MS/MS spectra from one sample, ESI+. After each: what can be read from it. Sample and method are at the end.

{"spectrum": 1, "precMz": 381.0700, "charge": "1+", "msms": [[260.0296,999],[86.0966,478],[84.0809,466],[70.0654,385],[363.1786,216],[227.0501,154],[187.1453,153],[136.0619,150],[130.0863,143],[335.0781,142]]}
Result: By mass alone: 136.0619 C5H6N5+, 130.0863 C6H12NO2+, 86.0966 C5H12N+, 84.0809 C5H10N+, 70.0654 C4H8N+. Often a marker: 86.0966 (leucine or isoleucine immonium), 84.0809 (lysine or pipecolate immonium), 70.0654 (proline immonium); isomers are possible. Ranked ion formulas (unconfirmed): C11H17N4O9S+, score 0.11. Retention time: 174 s.

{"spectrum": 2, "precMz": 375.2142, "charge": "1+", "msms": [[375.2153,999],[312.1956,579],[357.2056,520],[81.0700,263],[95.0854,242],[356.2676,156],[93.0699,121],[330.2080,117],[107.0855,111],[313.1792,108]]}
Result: Best ion formula, uncertain: C20H32NaO5+. Class: Prenol lipids. Estimated probability 0.81. Retention time: 254 s.
Fragment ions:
  81.0700 = C6H9+
  93.0699 = C7H9+
  95.0854 = C7H11+
  107.0855 = C8H11+
  375.2153 = C20H32NaO5+ (precursor)
Candidates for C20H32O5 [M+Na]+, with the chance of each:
  PGI2, CCCCCC(O)C=CC1C(O)CC2OC(=CCCCC(=O)O)CC21 0.26
  Thromboxane A2, CCCCCC(O)C=CC1OC2CC(O2)C1CC=CCCCC(=O)O 0.08
  none of these 0.66

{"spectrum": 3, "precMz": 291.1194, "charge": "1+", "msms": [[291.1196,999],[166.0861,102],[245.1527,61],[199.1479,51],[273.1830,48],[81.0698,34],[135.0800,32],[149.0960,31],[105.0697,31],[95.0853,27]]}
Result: C14H20NaO5+; most likely C14H20O5 as [M+Na]+. No structure assigned. Estimated probability 0.95. Retention time: 240 s.
Fragment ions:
  81.0698 = C6H9+
  95.0853 = C7H11+
  105.0697 = C8H9+
  135.0800 = C9H11O+
  149.0960 = C10H13O+
  291.1196 = C14H20NaO5+ (precursor)

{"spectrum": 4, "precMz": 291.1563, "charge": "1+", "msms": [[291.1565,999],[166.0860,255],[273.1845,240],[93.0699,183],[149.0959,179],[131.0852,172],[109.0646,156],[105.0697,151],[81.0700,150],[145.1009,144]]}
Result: By mass alone: 149.0959 C10H13O+, 109.0646 C7H9O+, 105.0697 C8H9+, 93.0699 C7H9+, 81.0700 C6H9+. Retention time: 191 s.

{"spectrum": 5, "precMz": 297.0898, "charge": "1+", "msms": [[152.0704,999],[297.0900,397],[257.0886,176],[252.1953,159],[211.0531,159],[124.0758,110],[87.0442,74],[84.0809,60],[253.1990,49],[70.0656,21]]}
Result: Ranked ion formulas (unconfirmed): C13H17N2O4S+, score 0.55. If right, neutral C13H16N2O4S, [M+H]+. Assuming C13H17N2O4S+: fragment formulas: 211.0531 C9H11N2O2S+, 152.0704 C8H10NO2+, 124.0758 C7H10NO+, 87.0442 C4H7O2+, 84.0809 C5H10N+. Retention time: 174 s.

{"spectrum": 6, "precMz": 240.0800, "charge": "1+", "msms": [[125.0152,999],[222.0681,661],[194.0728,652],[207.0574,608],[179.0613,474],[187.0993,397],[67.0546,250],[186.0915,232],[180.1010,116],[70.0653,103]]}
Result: By mass alone: 70.0653 C4H8N+, 67.0546 C5H7+. Retention time: 206 s.

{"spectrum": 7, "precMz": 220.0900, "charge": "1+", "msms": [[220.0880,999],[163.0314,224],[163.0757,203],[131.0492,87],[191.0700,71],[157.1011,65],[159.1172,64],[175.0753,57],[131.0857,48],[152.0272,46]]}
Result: Losses from the precursor: C5H8 to 152.0272. By mass alone: 159.1172 C12H15+, 157.1011 C12H13+, 131.0857 C10H11+. Retention time: 153 s.

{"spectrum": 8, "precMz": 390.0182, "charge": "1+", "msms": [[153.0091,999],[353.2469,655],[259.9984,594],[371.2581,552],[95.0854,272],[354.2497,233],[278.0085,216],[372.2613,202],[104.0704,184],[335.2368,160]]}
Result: C14H13N3NaO5S2+; most likely C14H13N3O5S2 as [M+Na]+. No structure assigned. Retention time: 238 s.

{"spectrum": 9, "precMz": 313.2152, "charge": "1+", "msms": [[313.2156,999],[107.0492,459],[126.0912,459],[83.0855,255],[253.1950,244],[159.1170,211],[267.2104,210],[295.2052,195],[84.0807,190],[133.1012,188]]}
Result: Losses from the precursor: H2O to 295.2052, CH2O2 to 267.2104, C2H4O2 to 253.1950. By mass alone: 159.1170 C12H15+, 133.1012 C10H13+, 107.0492 C7H7O+, 84.0807 C5H10N+, 83.0855 C6H11+. Often a marker: 84.0807 (lysine or pipecolate immonium); isomers are possible. Retention time: 199 s.

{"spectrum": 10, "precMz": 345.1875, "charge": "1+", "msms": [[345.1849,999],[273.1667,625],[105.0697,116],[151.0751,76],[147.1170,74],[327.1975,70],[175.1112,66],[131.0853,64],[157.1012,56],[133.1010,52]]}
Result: By mass alone: 157.1012 C12H13+, 147.1170 C11H15+, 133.1010 C10H13+, 131.0853 C10H11+, 105.0697 C8H9+. Retention time: 209 s.

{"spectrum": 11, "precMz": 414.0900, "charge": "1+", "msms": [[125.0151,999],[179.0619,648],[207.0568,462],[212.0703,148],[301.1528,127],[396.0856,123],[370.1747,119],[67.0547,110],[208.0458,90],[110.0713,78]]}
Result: By mass alone: 110.0713 C5H8N3+, 67.0547 C5H7+. Ranked ion formulas (unconfirmed): C12H21N3O11P+, score 0.18. Retention time: 169 s.

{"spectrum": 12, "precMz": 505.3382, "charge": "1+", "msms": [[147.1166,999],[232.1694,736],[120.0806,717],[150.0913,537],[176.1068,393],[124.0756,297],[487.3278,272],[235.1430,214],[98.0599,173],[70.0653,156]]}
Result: Losses from the precursor: H2O to 487.3278. Ranked ion formulas (unconfirmed): C27H45N4O5+, score 0.70. If right, neutral C27H44N4O5, [M+H]+. Assuming C27H45N4O5+: assigned ions: 487.3278 C27H43N4O4+, 235.1430 C13H19N2O2+, 232.1694 C15H22NO+, 176.1068 C11H14NO+, 150.0913 C9H12NO+, 147.1166 C11H15+, 124.0756 C7H10NO+, 120.0806 C8H10N+, 98.0599 C5H8NO+, 70.0653 C4H8N+. Retention time: 183 s.

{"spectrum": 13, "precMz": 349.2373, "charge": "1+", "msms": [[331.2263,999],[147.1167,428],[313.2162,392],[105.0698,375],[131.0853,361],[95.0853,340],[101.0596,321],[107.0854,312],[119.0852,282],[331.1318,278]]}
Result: Losses from the precursor: H2O to 331.2263, 2 H2O to 313.2162. By mass alone: 147.1167 C11H15+, 131.0853 C10H11+, 119.0852 C9H11+, 107.0854 C8H11+, 105.0698 C8H9+, 101.0596 C5H9O2+, 95.0853 C7H11+. Retention time: 176 s.

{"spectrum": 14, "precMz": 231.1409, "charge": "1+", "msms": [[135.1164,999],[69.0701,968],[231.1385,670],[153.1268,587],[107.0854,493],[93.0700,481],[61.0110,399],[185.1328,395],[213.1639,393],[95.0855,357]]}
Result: Ranked ion formulas (unconfirmed): C12H23O2S+, score 0.82. Assuming C12H23O2S+: main product ions: 153.1268 C10H17O+, 135.1164 C10H15+, 107.0854 C8H11+, 95.0855 C7H11+, 93.0700 C7H9+, 69.0701 C5H9+, 61.0110 C2H5S+. Retention time: 248 s.

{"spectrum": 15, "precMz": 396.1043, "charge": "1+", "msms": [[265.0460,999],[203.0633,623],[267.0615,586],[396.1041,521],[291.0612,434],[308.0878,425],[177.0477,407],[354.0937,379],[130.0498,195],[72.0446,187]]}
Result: Best ion formula, uncertain: C17H22N3O4S2+. Estimated probability 0.80. Retention time: 208 s.
Fragment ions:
  72.0446 = C3H6NO+
  130.0498 = C5H8NO3+
  177.0477 = C9H9N2S+
  203.0633 = C11H11N2S+
  265.0460 = C12H13N2OS2+
  267.0615 = C12H15N2OS2+
  291.0612 = C14H15N2OS2+
  308.0878 = C14H18N3OS2+ (C3H4O3 lost)
  354.0937 = C15H20N3O3S2+ (C2H2O lost)
  396.1041 = C17H22N3O4S2+ (precursor)

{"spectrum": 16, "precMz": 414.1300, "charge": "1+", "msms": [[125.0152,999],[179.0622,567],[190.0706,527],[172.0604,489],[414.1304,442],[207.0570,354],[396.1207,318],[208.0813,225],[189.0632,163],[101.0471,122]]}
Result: C19H25ClNO7+; most likely C19H24ClNO7 as [M+H]+. No structure assigned. Estimated probability 0.74. Retention time: 159 s.
Fragment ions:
  125.0152 = C7H6Cl+
  172.0604 = C7H10NO4+
  179.0622 = C11H12Cl+
  190.0706 = C7H12NO5+
  207.0570 = C12H12ClO+
  208.0813 = C7H14NO6+
  396.1207 = C19H23ClNO6+ (H2O lost)
  414.1304 = C19H25ClNO7+ (precursor)

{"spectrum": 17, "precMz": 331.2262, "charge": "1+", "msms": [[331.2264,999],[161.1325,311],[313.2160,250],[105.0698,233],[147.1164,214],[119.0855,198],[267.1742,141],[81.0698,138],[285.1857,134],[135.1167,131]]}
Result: Losses from the precursor: H2O to 313.2160, C2H6O to 285.1857. By mass alone: 161.1325 C12H17+, 147.1164 C11H15+, 135.1167 C10H15+, 119.0855 C9H11+, 105.0698 C8H9+, 81.0698 C6H9+. Retention time: 199 s.

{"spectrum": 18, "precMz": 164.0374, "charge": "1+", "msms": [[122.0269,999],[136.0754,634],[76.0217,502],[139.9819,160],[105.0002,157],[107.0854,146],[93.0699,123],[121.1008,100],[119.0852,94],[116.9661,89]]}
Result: Tentatively N-acetyl-l-cysteine, CC(=O)NC(CS)C(=O)O (C5H9NO3S, [M+H]+). Class: Carboxylic acids and derivatives. Estimated probability 0.54. Retention time: 194 s.
Fragment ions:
  76.0217 = C2H6NS+ (C3H4O3 lost)
  105.0002 = C3H5O2S+ (C2H5NO lost)
  122.0269 = C3H8NO2S+ (C2H2O lost)
Candidates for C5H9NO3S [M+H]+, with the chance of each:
  N-acetyl-l-cysteine, CC(=O)NC(CS)C(=O)O 0.54
  none of these 0.46

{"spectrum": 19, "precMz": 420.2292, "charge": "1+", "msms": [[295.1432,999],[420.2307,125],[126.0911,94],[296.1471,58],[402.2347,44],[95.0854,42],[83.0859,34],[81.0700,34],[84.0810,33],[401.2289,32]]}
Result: Best ion formula, uncertain: C25H30N3O3+. Estimated probability 0.71. Retention time: 229 s.
Fragment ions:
  95.0854 = C7H11+
  126.0911 = C7H12NO+
  295.1432 = C18H19N2O2+
  420.2307 = C25H30N3O3+ (precursor)

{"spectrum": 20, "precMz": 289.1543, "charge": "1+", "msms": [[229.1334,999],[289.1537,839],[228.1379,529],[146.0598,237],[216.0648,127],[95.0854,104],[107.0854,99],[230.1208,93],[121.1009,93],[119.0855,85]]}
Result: Best ion formula, uncertain: C16H21N2O3+. The call may need more than this one scan. Estimated probability 0.53. Retention time: 226 s.
Fragment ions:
  95.0854 = C7H11+
  107.0854 = C8H11+
  119.0855 = C9H11+
  121.1009 = C9H13+
  146.0598 = C9H8NO+
  216.0648 = C12H10NO3+ (C4H11N lost)
  228.1379 = C15H18NO+ (CH3NO2 lost)
  229.1334 = C14H17N2O+ (C2H4O2 lost)
  289.1537 = C16H21N2O3+ (precursor)

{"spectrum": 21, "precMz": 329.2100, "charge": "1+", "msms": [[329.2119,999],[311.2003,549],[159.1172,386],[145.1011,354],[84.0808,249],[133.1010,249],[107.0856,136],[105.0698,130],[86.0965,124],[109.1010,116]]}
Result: Losses from the precursor: H2O to 311.2003. By mass alone: 159.1172 C12H15+, 145.1011 C11H13+, 133.1010 C10H13+, 109.1010 C8H13+, 107.0856 C8H11+, 105.0698 C8H9+, 86.0965 C5H12N+, 84.0808 C5H10N+. Often a marker: 86.0965 (leucine or isoleucine immonium), 84.0808 (lysine or pipecolate immonium); isomers are possible. Retention time: 160 s.

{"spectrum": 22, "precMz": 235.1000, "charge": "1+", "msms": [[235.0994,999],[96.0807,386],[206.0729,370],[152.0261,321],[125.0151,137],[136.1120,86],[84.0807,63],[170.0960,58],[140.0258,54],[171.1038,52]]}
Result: C13H16ClN2+; most likely C13H15ClN2 as [M+H]+. No structure assigned. Estimated probability 0.77. Retention time: 151 s.
Fragment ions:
  84.0807 = C5H10N+
  96.0807 = C6H10N+
  125.0151 = C7H6Cl+
  136.1120 = C9H14N+ (C4H2ClN lost)
  140.0258 = C7H7ClN+ (C6H9N lost)
  152.0261 = C8H7ClN+ (C5H9N lost)
  170.0960 = C12H12N+ (CH4ClN lost)
  171.1038 = C12H13N+•
  206.0729 = C12H13ClN+ (CH3N lost)
  235.0994 = C13H16ClN2+ (precursor)

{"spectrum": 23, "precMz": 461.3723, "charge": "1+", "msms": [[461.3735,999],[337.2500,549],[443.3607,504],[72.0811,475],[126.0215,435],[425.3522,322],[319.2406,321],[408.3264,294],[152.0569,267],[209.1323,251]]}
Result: Best ion formula, uncertain: C28H49N2O3+. Class: Steroids and steroid derivatives. Estimated probability 0.78. Retention time: 234 s.
Fragment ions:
  72.0811 = C4H10N+
  209.1323 = C16H17+
  408.3264 = C28H42NO+ (2 H2O + NH3 lost)
  425.3522 = C28H45N2O+ (2 H2O lost)
  461.3735 = C28H49N2O3+ (precursor)
Candidates, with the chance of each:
  Putrescine-CA, CC(CCC(=O)NCCCCN)C1CCC2C3C(O)CC4CC(O)CCC4(C)C3CC(O)C12C as [M+H-H2O]+ 0.30
  CC(CCC(=O)NCCCCN)C1CCC2C3CCC4CC(=O)CCC4(C)C3CC(O)C12C as [M+H]+ (in silico) 0.03
  none of these 0.67

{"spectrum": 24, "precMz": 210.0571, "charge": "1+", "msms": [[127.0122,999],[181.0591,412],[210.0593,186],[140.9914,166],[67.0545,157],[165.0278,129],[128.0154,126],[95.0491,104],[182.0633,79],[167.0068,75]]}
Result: By mass alone: 95.0491 C6H7O+, 67.0545 C5H7+. Retention time: 148 s.

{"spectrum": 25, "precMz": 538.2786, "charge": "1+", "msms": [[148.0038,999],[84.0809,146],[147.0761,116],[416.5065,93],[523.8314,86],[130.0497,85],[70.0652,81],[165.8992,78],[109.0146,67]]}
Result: C26H45NNaO7S+; most likely C26H45NO7S as [M+Na]+. No structure assigned. Class: Steroids and steroid derivatives. Estimated probability 0.70. Retention time: 223 s.
Fragment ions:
  70.0652 = C4H8N+
  84.0809 = C5H10N+
  130.0497 = C5H8NO3+
  148.0038 = C2H7NNaO3S+
Candidates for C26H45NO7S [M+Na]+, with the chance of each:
  Taurocholic acid, CC(CCC(=O)NCCS(=O)(=O)O)C1CCC2C3C(O)CC4CC(O)CCC4(C)C3CC(O)C12C 0.10
  none of these 0.90

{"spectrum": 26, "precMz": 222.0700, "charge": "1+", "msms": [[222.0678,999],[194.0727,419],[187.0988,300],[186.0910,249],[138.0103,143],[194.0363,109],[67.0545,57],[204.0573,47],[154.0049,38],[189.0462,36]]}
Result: C12H13ClNO+; most likely C12H12ClNO as [M+H]+. No structure assigned. Estimated probability 0.74. Retention time: 204 s.
Fragment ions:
  67.0545 = C5H7+
  138.0103 = C7H5ClN+ (C5H8O lost)
  154.0049 = C7H5ClNO+ (C5H8 lost)
  186.0910 = C12H12NO+ (HCl lost)
  187.0988 = C12H13NO+•
  194.0363 = C10H9ClNO+ (C2H4 lost)
  194.0727 = C11H13ClN+ (CO lost)
  204.0573 = C12H11ClN+ (H2O lost)
  222.0678 = C12H13ClNO+ (precursor)

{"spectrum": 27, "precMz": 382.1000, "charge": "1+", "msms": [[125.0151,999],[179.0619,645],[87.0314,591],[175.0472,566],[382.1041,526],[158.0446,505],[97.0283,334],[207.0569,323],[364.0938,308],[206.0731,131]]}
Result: Ranked ion formulas (unconfirmed): C12H21N3O9P+, score 0.66. If right, neutral C12H20N3O9P, [M+H]+. Assuming C12H21N3O9P+: main product ions: 175.0472 C2H12N2O5P+, 158.0446 C6H8NO4+, 97.0283 C5H5O2+. Retention time: 155 s.

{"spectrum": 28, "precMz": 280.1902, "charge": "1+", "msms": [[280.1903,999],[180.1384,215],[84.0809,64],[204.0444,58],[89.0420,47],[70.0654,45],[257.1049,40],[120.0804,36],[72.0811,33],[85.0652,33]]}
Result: C16H26NO3+; most likely C16H25NO3 as [M+H]+. No structure assigned. Estimated probability 0.89. Retention time: 160 s.
Fragment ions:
  70.0654 = C4H8N+
  72.0811 = C4H10N+
  84.0809 = C5H10N+
  85.0652 = C5H9O+
  120.0804 = C8H10N+
  180.1384 = C11H18NO+
  280.1903 = C16H26NO3+ (precursor)

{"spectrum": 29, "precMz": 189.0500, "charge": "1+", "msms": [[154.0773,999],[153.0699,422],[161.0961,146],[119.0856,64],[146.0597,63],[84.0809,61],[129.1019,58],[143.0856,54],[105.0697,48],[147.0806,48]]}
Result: Not annotated. Retention time: 147 s.

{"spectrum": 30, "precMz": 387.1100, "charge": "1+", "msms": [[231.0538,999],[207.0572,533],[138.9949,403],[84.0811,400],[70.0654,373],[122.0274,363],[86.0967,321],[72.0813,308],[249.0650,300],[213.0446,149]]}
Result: By mass alone: 86.0967 C5H12N+, 84.0811 C5H10N+, 72.0813 C4H10N+, 70.0654 C4H8N+. Often a marker: 86.0967 (leucine or isoleucine immonium), 84.0811 (lysine or pipecolate immonium), 70.0654 (proline immonium); isomers are possible. Retention time: 163 s.

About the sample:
Sample origin: Mus musculus
Acquired on: Q Exactive
Preparation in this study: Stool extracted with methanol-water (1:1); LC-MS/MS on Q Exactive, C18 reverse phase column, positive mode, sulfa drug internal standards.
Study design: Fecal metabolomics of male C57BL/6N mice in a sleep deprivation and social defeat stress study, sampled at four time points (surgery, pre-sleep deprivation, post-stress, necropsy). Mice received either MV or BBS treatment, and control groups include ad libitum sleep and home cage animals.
Extract: methanol-water (1:1)
Latitude and longitude as deposited: 42.06 N, 87.67 W
Time: surgery
Strain: C57BL/6N
Method: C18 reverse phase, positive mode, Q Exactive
Sleep: ad libitum
Treatment: MV
Material: stool
Data set: ONR Primary - Stool
